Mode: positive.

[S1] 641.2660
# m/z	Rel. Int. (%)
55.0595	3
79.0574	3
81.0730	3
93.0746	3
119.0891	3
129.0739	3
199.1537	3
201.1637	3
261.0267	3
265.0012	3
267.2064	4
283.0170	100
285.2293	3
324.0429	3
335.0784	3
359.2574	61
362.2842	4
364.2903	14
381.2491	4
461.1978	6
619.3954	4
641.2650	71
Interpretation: Formula candidates: C38H38N2NaO6+ (score 0.53, explains 84%). tR 3.7 min.

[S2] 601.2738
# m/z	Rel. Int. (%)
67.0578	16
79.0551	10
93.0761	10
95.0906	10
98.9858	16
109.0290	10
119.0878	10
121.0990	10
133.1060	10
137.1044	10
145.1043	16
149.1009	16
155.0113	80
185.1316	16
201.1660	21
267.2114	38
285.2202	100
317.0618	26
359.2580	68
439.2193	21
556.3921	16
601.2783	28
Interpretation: Ion formula C29H46O11P+; adduct and structure open. This ion alone may not settle the call. tR 3.7 min.

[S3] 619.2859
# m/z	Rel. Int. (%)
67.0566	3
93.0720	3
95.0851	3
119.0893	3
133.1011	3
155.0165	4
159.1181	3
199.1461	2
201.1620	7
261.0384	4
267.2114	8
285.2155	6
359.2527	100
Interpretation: Probably LPI 20:5, C29H47O12P, as [M+H]+. tR 3.7 min.
Peaks:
  261.0384 = C6H14O9P+

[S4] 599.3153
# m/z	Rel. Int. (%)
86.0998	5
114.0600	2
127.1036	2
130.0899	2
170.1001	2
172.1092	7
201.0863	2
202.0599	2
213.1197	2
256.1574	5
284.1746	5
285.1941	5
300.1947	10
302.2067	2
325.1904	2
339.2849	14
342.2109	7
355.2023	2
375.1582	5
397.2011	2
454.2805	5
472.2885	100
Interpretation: Ion formula C27H52O12P+; adduct and structure open. This scan alone may not settle the call. tR 3.7 min.

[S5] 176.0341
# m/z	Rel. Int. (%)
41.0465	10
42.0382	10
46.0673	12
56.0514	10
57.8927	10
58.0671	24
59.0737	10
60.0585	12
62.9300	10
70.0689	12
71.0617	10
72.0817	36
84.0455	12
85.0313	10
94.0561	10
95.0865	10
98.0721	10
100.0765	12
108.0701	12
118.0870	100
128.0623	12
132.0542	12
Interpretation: Ion formula C4H11NNaO3S+; adduct and structure open. This ion alone may not settle the call. Some main peaks are unassigned, so the spectrum may be mixed. tR 3.7 min.

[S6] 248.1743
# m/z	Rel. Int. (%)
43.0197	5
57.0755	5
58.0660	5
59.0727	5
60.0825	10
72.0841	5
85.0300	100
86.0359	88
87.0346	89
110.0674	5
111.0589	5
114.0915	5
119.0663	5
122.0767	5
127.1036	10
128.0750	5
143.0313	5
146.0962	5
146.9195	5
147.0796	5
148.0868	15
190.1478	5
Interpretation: Low-mass fragments fit 60.0825 C3H10N+. tR 3.7 min.

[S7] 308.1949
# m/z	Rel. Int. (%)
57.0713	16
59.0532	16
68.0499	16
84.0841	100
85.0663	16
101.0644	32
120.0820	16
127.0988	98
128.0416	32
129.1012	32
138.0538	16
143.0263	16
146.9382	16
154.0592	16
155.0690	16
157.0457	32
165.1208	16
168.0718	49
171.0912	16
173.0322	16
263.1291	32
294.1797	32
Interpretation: Low-mass fragments fit 57.0713 C4H9+. tR 3.7 min.

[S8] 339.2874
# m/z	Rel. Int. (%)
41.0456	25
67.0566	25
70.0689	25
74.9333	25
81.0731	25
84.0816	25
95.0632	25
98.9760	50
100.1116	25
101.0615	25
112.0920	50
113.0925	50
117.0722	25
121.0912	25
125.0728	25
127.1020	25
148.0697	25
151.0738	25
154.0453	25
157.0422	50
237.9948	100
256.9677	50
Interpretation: Low-mass fragments fit 100.1116 C6H14N+, 84.0816 C5H10N+. Often a marker: 84.0816 (lysine or pipecolate immonium); isomers are possible. The spectrum may be mixed. tR 3.7 min.

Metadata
Organism: Haliotis discus hannai
Mass spectrometer: ABI Sciex 5600 TripleTOF
Method: positive ion mode, HILIC
Material: hepatopancreas
Acclimation: 30 °C for 62 days
Treatment: 31 °C acute heat for 3 hours
Run details: chromatography: HILIC; Acquity UPLC BEH Amide (100 x 2.1mm, 1.7µm); heat exposure: group H exposure to 31°C for 3hours
Dataset: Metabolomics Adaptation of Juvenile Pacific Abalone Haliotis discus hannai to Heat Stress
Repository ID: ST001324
